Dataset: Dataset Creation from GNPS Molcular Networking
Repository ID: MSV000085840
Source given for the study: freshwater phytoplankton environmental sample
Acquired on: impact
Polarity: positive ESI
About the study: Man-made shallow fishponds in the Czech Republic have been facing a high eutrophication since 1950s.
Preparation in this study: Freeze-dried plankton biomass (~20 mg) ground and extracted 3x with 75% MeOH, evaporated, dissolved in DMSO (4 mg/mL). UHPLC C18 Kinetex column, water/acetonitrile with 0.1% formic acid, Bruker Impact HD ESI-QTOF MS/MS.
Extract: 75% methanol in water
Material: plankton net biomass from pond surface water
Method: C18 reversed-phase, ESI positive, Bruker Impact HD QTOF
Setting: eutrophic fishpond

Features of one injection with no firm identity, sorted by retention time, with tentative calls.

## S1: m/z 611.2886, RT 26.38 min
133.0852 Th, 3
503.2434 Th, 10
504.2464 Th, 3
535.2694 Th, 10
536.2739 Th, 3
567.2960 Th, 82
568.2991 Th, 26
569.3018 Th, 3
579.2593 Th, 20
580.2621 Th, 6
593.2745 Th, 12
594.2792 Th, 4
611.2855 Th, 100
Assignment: Likely formula C35H38N4O6 ([M+H]+, ion C35H39N4O6+). Confidence 0.88.
Chance of each structure for C35H38N4O6 [M+H]+: CCC1c2cc3[nH]c4c(c3C)C(=O)C(C(=O)O)c4c3nc(cc4[nH]c(cc(n2)C1C)c(C(C)=O)c4C)C(C)C3CCC(=O)OC 0.23; none of these 0.77
Peaks: 535.2694 = C33H35N4O3+; 567.2960 = C34H39N4O4+; 579.2593 = C34H35N4O5+; 593.2745 = C35H37N4O5+; 611.2855 = C35H39N4O6+ precursor

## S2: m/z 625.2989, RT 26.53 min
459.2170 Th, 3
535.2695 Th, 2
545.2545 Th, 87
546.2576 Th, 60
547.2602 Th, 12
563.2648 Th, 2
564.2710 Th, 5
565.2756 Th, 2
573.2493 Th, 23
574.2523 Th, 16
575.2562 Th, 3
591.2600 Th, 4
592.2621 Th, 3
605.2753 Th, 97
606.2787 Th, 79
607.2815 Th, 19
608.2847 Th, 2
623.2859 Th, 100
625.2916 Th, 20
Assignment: Tentative formulas, best first: C33H46NaO10+ 0.10.

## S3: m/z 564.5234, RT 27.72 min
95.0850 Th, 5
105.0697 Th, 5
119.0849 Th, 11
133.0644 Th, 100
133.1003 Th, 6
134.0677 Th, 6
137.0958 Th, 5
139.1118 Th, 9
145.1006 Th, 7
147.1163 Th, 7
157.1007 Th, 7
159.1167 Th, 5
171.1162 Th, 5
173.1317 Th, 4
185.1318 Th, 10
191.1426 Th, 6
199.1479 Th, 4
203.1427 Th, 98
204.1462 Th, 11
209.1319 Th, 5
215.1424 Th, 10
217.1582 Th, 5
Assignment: By mass alone: 159.1167 C12H15+, 157.1007 C12H13+, 147.1163 C11H15+, 145.1006 C11H13+.
